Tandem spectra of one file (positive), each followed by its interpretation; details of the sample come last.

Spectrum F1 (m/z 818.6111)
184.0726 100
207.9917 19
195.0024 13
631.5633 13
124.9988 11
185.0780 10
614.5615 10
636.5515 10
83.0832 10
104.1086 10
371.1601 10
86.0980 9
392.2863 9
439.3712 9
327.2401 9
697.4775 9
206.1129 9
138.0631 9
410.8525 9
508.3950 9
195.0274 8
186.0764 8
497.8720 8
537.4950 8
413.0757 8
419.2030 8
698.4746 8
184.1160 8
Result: Tentative composition C48H85NO7P+. A better scan would help confirm this. Eluted at 8.9 min.

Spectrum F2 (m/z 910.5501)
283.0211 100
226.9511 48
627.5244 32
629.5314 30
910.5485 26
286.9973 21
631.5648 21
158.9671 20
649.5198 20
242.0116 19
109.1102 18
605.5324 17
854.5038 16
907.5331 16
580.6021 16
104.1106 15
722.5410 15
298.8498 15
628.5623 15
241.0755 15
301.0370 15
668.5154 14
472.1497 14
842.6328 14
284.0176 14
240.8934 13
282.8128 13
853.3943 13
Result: A weak lead: PI 38:4, C47H83O13P, [M+Na]+. The selected precursor is its M+1 isotope peak. Eluted at 13.3 min.

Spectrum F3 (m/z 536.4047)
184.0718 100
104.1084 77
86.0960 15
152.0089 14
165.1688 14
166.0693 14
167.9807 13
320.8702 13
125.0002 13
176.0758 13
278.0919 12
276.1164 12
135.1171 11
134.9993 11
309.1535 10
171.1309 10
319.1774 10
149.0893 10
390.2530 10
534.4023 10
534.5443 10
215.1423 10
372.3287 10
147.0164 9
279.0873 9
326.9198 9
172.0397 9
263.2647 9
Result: Fragments: 215.1423 C15H19O+, 135.1171 C10H15+, 125.0002 C2H6O4P+, 86.0960 C5H12N+. Tentative composition C28H59NO6P+. Eluted at 7.8 min.

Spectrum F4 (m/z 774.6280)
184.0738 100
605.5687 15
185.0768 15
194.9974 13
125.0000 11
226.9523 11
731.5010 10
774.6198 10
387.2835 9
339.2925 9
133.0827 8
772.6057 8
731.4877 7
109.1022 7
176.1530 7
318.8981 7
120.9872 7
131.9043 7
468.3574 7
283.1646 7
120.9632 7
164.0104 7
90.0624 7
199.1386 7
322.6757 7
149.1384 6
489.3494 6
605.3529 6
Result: Fragments with one fitting formula: 109.1022 C8H13+. Eluted at 10.1 min.

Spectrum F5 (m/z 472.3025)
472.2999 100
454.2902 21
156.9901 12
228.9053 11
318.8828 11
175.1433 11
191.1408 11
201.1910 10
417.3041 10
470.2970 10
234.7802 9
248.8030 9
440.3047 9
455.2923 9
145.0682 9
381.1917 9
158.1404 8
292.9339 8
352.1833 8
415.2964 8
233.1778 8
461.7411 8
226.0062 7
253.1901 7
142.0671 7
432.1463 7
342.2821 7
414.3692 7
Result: Precursor loses H2O to 454.2902. Tentative composition C26H43NNaO5+. Eluted at 5.6 min.

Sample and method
Source: Homo sapiens
Instrument: maXis
Preparation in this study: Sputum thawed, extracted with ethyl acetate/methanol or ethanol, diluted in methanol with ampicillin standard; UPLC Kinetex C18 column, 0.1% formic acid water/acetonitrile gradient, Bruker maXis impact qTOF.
Method: C18 reversed-phase, positive ESI, maXis qTOF
Material: sputum
Title: Cross Sectional CF Sputum Samples
Tags: cystic fibrosis, sputum
MassIVE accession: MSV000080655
